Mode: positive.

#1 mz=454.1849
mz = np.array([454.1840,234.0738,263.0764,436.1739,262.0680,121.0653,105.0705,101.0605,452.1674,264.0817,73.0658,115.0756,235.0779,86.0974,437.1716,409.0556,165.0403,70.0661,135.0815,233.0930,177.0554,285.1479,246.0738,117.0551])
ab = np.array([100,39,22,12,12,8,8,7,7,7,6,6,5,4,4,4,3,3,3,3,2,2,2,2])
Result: Fragments with one fitting formula: 105.0705 C8H9+, 101.0605 C5H9O2+, 86.0974 C5H12N+, 73.0658 C4H9O+, 70.0661 C4H8N+. Tentative formulas, best first: C17H32N3O9S+, score 0.15. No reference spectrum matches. Retention time: 5.9 min.

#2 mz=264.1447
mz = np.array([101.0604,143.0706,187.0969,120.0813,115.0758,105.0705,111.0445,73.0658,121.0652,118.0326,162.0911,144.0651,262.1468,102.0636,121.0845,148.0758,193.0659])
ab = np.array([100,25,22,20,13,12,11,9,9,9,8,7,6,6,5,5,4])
annotation = ["C5H9O2+ (loss of C6H13NO4)","C7H11O3+ (loss of C4H11NO3)","C9H15O4+ (loss of C2H7NO2)","","C6H11O2+ (loss of C5H11NO4)","C8H9+ (loss of C3H13NO6)","C6H7O2+ (loss of C5H15NO4)","C4H9O+ (loss of C7H13NO5)","","","C10H12NO+ (loss of CH10O5)","","","","","",""]
Result: Tentative composition C11H22NO6+. A better scan would help confirm this. (p = 0.81). Retention time: 6.0 min.

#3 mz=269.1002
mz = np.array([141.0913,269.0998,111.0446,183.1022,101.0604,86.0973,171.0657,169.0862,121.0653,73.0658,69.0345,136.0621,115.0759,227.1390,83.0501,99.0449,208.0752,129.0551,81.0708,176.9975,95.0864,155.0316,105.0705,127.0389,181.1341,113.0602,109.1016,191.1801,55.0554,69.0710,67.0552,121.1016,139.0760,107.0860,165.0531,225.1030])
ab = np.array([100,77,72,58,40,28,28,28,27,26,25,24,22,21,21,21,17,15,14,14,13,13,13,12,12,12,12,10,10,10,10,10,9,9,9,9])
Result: Fragments with one fitting formula: 129.0551 C6H9O3+, 115.0759 C6H11O2+, 113.0602 C6H9O2+, 111.0446 C6H7O2+, 109.1016 C8H13+, 107.0860 C8H11+, 105.0705 C8H9+, 101.0604 C5H9O2+, 99.0449 C5H7O2+, 95.0864 C7H11+, 86.0973 C5H12N+, 83.0501 C5H7O+, 81.0708 C6H9+, 73.0658 C4H9O+, 69.0710 C5H9+, 69.0345 C4H5O+, 67.0552 C5H7+. Formula: undetermined. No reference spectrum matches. Retention time: 6.0 min.

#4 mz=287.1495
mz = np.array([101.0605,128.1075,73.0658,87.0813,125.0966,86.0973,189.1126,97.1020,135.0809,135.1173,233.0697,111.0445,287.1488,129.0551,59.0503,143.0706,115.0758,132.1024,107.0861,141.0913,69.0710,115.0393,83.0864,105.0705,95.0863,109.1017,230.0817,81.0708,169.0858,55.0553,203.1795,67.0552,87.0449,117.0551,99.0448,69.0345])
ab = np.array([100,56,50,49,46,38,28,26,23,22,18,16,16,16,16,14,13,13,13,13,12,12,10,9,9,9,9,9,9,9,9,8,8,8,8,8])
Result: Precursor loses C6H10O4 to 141.0913, C6H10O5 to 125.0966, C6H12O6 to 107.0861. Fragments with one fitting formula: 135.1173 C10H15+, 132.1024 C6H14NO2+, 129.0551 C6H9O3+, 128.1075 C7H14NO+, 125.0966 C8H13O+, 117.0551 C5H9O3+, 115.0758 C6H11O2+, 115.0393 C5H7O3+, 111.0445 C6H7O2+, 109.1017 C8H13+, 107.0861 C8H11+, 105.0705 C8H9+, 101.0605 C5H9O2+, 99.0448 C5H7O2+, 97.1020 C7H13+, 95.0863 C7H11+, 87.0813 C5H11O+, 87.0449 C4H7O2+, 86.0973 C5H12N+, 83.0864 C6H11+, 81.0708 C6H9+, 73.0658 C4H9O+, 69.0345 C4H5O+, 67.0552 C5H7+. Formula: undetermined. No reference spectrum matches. Retention time: 6.0 min.

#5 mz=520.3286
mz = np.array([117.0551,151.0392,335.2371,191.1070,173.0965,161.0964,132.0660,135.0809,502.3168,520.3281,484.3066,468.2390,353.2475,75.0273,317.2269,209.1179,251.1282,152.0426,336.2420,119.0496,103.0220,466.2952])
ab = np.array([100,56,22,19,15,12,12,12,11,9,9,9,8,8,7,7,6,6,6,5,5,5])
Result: Fragments with one fitting formula: 132.0660 C5H10NO3+, 117.0551 C5H9O3+. Formula: undetermined. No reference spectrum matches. Retention time: 6.0 min.

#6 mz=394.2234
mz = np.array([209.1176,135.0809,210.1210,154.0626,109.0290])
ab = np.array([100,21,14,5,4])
annotation = ["C12H17O3+ (loss of C9H15NO3)","","","","C6H5O2+"]
Result: Likely Bisphenol A bis(2,3-dihydroxypropyl) ether, CC(C)(c1ccc(OCC(O)CO)cc1)c1ccc(OCC(O)CO)cc1 (C21H28O6, [M+NH4]+). Likely class: Benzene and substituted derivatives. (p = 0.89). Retention time: 6.0 min.
Candidates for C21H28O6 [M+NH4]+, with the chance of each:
Bisphenol A bis(2,3-dihydroxypropyl) ether, CC(C)(c1ccc(OCC(O)CO)cc1)c1ccc(OCC(O)CO)cc1 0.89
not listed 0.11

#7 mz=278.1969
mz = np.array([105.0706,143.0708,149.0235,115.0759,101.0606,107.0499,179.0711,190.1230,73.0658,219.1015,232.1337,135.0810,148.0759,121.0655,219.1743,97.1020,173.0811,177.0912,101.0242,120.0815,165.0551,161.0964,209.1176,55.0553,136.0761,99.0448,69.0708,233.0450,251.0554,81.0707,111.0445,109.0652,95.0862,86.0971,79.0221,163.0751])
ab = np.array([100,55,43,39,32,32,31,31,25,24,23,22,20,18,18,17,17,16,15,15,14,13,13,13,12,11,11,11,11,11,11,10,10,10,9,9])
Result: Fragments with one fitting formula: 115.0759 C6H11O2+, 101.0606 C5H9O2+, 97.1020 C7H13+, 86.0971 C5H12N+, 73.0658 C4H9O+, 69.0708 C5H9+. Formula: undetermined. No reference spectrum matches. Retention time: 6.0 min.

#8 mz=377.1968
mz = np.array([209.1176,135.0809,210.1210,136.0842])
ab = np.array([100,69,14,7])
annotation = ["C12H17O3+ (loss of C9H12O3)","","",""]
Result: Likely Bisphenol A bis(2,3-dihydroxypropyl) ether, CC(C)(c1ccc(OCC(O)CO)cc1)c1ccc(OCC(O)CO)cc1 (C21H28O6, [M+H]+). Likely class: Benzene and substituted derivatives. (p = 0.84). Retention time: 6.0 min.
Candidates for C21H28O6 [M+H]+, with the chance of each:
Bisphenol A bis(2,3-dihydroxypropyl) ether, CC(C)(c1ccc(OCC(O)CO)cc1)c1ccc(OCC(O)CO)cc1 0.84
not listed 0.16

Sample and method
Sample origin: Fusarium fujikuroi
Instrument: Q Exactive
Medium: low-nitrogen ICI medium (6 mM NH4NO3)
Treatment: conditioned medium of R. solanacearum GMI1000 (ralsolamycin producer)
Material: culture extract
Study: Fusarium
Keywords: Co-Culture 10% ICI 100% ICI
Accession: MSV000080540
